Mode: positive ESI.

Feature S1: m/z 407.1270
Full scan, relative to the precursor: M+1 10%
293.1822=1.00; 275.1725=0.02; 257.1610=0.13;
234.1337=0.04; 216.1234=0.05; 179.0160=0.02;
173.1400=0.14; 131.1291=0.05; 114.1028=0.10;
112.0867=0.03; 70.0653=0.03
Low-mass fragments fit 173.1400 C7H17N4O+, 131.1291 C5H15N4+, 114.1028 C5H12N3+. No confident formula. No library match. It comes off at 587 s. Collision energy 30.

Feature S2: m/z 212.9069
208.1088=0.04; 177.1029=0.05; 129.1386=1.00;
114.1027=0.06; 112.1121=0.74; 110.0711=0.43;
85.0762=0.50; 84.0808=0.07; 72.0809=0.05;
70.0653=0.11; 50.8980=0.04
No confident formula. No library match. It comes off at 571 s. Collision energy 30.

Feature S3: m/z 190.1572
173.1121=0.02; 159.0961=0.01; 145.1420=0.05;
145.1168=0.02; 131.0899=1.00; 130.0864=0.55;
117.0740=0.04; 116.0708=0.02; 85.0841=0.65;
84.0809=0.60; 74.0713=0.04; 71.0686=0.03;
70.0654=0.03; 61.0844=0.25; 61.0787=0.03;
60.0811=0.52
Low-mass fragments fit 84.0809 C5H10N+, 60.0811 C3H10N+. No confident formula. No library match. The spectrum may be mixed. It comes off at 549 s. Collision energy 30.

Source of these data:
Source: Arabidopsis thaliana
MS platform: Thermo Q Exactive HF hybrid Orbitrap
Material: plant tissue
Method: HILIC amide, positive mode
Project: Arabidopsis Nit1 knockout metabolomics
